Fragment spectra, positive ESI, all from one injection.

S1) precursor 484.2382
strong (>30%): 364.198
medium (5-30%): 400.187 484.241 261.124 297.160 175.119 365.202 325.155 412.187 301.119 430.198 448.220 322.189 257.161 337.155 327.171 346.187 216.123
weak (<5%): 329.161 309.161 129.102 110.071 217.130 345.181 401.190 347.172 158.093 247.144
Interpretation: Best ion formula, uncertain: C21H34N5O8+. This scan alone may not settle the call. Retention 1.2 min.

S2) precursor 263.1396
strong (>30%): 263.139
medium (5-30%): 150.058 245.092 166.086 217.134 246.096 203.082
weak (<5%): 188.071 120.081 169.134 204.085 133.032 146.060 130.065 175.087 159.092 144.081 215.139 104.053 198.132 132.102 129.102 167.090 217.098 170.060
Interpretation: Best ion formula, uncertain: C14H19N2O3+. This scan alone may not settle the call. Retention 1.3 min.

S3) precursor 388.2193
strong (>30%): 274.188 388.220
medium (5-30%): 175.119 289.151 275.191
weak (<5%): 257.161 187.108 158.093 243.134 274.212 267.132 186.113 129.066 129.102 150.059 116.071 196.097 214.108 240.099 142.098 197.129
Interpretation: Assigned ions: 289.151 C11H21N4O5+, 274.188 C11H24N5O3+, 175.119 C6H15N4O2+. Ion C16H30N5O6+, likely [M+H]+ of C16H29N5O6; structure open. Retention 1.3 min.

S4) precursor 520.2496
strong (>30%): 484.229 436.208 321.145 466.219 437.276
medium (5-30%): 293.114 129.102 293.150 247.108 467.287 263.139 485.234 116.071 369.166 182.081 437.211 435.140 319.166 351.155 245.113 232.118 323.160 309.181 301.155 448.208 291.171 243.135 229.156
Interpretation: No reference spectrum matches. Formula: undetermined. Losses from the precursor: 2 H2O to 484.229, 3 H2O to 466.219. Small ions: 116.071 C5H10NO2+. Retention 1.3 min.

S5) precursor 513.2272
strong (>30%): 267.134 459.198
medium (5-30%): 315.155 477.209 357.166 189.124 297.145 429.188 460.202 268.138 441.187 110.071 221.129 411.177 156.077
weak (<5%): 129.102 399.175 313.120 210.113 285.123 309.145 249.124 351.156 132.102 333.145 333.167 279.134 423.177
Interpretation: Best ion formula, uncertain: C20H37N2O13+. This scan alone may not settle the call. Retention 1.2 min.

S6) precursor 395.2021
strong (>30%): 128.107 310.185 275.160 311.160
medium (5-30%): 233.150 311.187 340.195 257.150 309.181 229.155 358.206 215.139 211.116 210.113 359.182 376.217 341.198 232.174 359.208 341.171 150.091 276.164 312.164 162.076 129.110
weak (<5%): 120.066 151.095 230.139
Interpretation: Best ion formula, uncertain: C16H31N2O9+. Another ion of the same compound would help confirm this. Retention 1.3 min.

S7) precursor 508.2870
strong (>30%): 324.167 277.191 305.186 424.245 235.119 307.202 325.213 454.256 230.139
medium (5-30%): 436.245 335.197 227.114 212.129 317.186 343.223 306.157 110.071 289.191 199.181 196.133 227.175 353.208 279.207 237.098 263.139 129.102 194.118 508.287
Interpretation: Ion C23H38N7O6+, likely [M+H]+ of C23H37N7O6; structure open. This scan alone may not settle the call. Retention 1.3 min.
Candidates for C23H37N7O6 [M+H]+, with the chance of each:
- CC(C)CC(NC(=O)C(C)N)C(=O)N1CCCC1C(=O)NC(Cc1c[nH]cn1)C(=O)NC(C)C(=O)O, p=13%
- not listed, p=87%

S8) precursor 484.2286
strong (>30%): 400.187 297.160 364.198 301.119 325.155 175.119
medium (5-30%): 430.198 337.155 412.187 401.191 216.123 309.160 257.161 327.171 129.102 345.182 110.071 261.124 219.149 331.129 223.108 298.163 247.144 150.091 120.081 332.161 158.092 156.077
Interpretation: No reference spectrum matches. Formula: undetermined. Losses from the precursor: 3 H2O to 430.198. Small ions: 158.092 C6H12N3O2+, 156.077 C6H10N3O2+, 150.091 C9H12NO+, 110.071 C5H8N3+. Retention 1.3 min.

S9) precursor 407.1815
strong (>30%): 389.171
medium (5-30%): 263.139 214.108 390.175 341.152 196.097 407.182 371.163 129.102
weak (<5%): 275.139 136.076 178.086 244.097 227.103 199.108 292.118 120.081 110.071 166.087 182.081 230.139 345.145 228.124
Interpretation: Ion C20H27N2O7+, likely [M+H]+ of C20H26N2O7; structure open. Retention 1.2 min.

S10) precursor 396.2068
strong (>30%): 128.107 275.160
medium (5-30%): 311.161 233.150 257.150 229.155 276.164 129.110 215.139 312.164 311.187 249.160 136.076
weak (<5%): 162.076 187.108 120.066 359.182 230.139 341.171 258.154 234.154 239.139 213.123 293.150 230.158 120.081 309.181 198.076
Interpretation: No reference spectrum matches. Formula: undetermined. Small ions: 128.107 C7H14NO+. Retention 1.3 min.

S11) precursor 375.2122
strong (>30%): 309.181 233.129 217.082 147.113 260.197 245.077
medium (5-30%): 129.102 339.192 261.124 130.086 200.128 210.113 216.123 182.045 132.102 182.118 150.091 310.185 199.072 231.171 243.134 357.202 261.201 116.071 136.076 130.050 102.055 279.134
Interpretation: Main product ions: 309.181 C16H25N2O4+, 217.082 C8H13N2O5+. Best ion formula, uncertain: C17H31N2O7+. Retention 1.3 min.

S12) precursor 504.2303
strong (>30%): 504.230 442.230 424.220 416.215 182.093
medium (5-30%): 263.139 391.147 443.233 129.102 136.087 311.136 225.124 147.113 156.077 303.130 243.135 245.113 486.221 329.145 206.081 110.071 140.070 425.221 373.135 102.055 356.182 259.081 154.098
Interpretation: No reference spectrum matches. Tentative formulas, best first: C20H34N5O10+ 0.18. Small ions: 156.077 C6H10N3O2+, 147.113 C6H15N2O2+, 140.070 C7H10NO2+, 110.071 C5H8N3+, 102.055 C4H8NO2+. Retention 1.3 min.

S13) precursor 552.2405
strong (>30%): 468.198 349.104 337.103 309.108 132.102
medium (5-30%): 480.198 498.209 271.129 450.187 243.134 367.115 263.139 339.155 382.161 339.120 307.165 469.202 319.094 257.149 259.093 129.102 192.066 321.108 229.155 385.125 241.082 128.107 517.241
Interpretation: Ion C22H38N3O13+, likely [M+H]+ of C22H37N3O13; structure open. This scan alone may not settle the call. Retention 1.3 min.

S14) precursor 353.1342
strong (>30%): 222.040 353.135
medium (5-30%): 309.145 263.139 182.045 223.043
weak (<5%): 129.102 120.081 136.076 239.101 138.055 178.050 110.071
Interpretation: Fragments: 309.145 C15H21N2O5+, 222.040 C10H8NO5+. Ion C16H21N2O7+, likely [M+H]+ of C16H20N2O7; structure open. Retention 1.4 min.

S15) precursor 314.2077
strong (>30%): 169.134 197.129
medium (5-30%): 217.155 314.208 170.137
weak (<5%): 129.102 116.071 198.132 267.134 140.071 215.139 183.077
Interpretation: [M+H]+ of C15H27N3O4; probably Pro-Val-Val, CC(C)C(NC(=O)C(NC(=O)C1CCCN1)C(C)C)C(=O)O or a near isomer. Retention 1.2 min.
Candidates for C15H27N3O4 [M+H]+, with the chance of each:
- Pro-Val-Val, CC(C)C(NC(=O)C(NC(=O)C1CCCN1)C(C)C)C(=O)O, p=78%
- not listed, p=22%

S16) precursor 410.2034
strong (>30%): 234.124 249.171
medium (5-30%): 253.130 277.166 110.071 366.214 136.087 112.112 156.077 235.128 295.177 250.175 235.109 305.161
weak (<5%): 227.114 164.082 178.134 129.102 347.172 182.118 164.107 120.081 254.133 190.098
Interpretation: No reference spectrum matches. Tentative formulas, best first: C18H28N5O6+ 0.27. Losses from the precursor: CO2 to 366.214. Small ions: 156.077 C6H10N3O2+, 112.112 C7H14N+, 110.071 C5H8N3+. Retention 1.2 min.

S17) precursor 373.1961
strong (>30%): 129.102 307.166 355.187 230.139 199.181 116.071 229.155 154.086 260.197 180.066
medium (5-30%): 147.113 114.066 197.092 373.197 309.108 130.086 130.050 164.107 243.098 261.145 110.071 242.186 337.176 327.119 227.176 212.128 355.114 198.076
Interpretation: Fragments: 355.187 C17H27N2O6+, 307.166 C16H23N2O4+. Ion C17H29N2O7+, likely [M+H]+ of C17H28N2O7; structure open. Retention 1.4 min.

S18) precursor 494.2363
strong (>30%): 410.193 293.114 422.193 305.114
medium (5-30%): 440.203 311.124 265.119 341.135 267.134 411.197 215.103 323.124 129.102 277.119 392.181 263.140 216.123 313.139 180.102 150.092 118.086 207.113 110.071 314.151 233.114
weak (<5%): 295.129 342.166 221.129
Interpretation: Ion C20H36N3O11+, likely [M+H]+ of C20H35N3O11; structure open. Retention 1.4 min.
Candidates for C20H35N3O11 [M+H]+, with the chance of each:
- CC(C)C(NC(=O)C(CC(=O)O)NC(=O)C(NCC(=O)C(O)C(O)C(O)CO)C(C)C)C(=O)O (in silico), p=13%
- not listed, p=87%

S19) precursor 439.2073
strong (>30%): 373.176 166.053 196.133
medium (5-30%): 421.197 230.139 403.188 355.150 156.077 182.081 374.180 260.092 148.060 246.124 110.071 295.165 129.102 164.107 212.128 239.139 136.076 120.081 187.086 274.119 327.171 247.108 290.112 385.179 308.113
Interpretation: Best ion formula, uncertain: C21H31N2O8+. Another ion of the same compound would help confirm this. Retention 1.3 min.

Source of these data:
Organism or sample type: Filimonas sp. YR581
Mass spectrometer: Q Exactive
Preparation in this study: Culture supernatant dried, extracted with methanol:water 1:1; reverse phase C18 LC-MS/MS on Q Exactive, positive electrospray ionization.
Material: culture supernatant
Medium: R2A
Strain: Filimonas sp. YR581
Extract: methanol-water (1:1)
Method: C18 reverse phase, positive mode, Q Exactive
Title: Populus trees 153 microbial isolates
Tags: Populus tree, Plant-microbiome
